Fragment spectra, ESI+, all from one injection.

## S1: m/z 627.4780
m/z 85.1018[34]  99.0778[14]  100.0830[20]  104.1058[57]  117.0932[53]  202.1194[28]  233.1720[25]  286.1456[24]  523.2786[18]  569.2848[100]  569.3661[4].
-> Fragments with one fitting formula: 104.1058 C5H14NO+, 85.1018 C6H13+. Possible markers: 104.1058 (choline). Formula: undetermined. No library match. Retention 223 s.

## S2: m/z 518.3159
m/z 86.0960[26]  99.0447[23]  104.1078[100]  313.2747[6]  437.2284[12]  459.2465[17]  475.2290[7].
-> Fragments with one fitting formula: 104.1078 C5H14NO+, 99.0447 C5H7O2+, 86.0960 C5H12N+. Possible markers: 104.1078 (choline), 86.0960 (leucine or isoleucine immonium). Formula: undetermined. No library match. Retention 227 s.

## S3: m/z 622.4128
m/z 89.0586[7]  97.0656[10] [C6H9O+]  147.0629[12]  177.1091[9]  184.0735[100] [C5H15NO4P+]  305.2466[10] [C20H33O2+]  309.2843[5]  622.4214[5].
-> Likely the lipid PC 23:1;O (C31H60NO9P, [M+H]+). Retention 221 s.

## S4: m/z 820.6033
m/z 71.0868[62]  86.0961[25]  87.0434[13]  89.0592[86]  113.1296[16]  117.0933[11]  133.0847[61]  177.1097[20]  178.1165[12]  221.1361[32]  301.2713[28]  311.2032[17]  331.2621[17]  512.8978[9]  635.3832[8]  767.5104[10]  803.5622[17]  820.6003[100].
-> Fragments with one fitting formula: 89.0592 C4H9O2+, 87.0434 C4H7O2+, 86.0961 C5H12N+. Possible markers: 89.0592 (polyethylene glycol unit), 86.0961 (leucine or isoleucine immonium). Formula: undetermined. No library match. Retention 191 s.

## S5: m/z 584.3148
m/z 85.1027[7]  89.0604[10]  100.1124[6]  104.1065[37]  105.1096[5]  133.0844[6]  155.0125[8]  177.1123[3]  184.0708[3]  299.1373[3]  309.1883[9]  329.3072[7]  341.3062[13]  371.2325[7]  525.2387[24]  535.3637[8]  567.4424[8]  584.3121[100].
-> Neutral losses: C3H9N to 525.2387. Fragments with one fitting formula: 104.1065 C5H14NO+, 100.1124 C6H14N+, 89.0604 C4H9O2+. Possible markers: 104.1065 (choline), 89.0604 (polyethylene glycol unit). Formula: undetermined. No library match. Retention 211 s.

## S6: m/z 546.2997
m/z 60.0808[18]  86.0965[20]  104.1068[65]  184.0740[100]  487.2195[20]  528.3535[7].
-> Neutral losses: C3H9N to 487.2195. Fragments with one fitting formula: 104.1068 C5H14NO+, 86.0965 C5H12N+, 60.0808 C3H10N+. Possible markers: 104.1068 (choline). Formula: undetermined. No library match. Retention 210 s.

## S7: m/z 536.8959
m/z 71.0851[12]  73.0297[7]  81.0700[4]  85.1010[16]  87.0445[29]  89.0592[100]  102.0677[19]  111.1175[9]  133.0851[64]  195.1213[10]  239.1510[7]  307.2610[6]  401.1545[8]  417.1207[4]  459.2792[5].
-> Fragments with one fitting formula: 111.1175 C8H15+, 89.0592 C4H9O2+, 87.0445 C4H7O2+, 85.1010 C6H13+, 71.0851 C5H11+. Possible markers: 89.0592 (polyethylene glycol unit). Formula: undetermined. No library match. Retention 194 s.

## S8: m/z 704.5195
m/z 87.0440[10] [C4H7O2+]  89.0606[100] [C4H9O2+]  91.0631[21]  133.0860[88] [C6H13O3+]  185.1907[12] [C12H25O+]  251.0979[7]  327.1996[34] [C14H31O8+]  371.2167[13]  375.1257[5]  477.3637[10]  547.3320[10] [C24H51O13+ (C10H23N lost)]  645.2739[14]  687.4839[17] [C34H71O13+ (NH3 lost)].
-> Tentative composition C34H74NO13+. Retention 181 s.
Chance of each structure for C34H70O13 [M+NH4]+: CCCCCCCCCCOCCOCCOCCOCCOCCOCCOCCOCCOCCOCCOCCOCCO, p=0.14; none of these, p=0.86

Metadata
Acquired on: 6560 Q-TOF LC/MS
Study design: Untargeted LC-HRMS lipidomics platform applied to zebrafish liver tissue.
Run type: pooled QC
Dataset: Lipidomics of zebrafish liver tissues
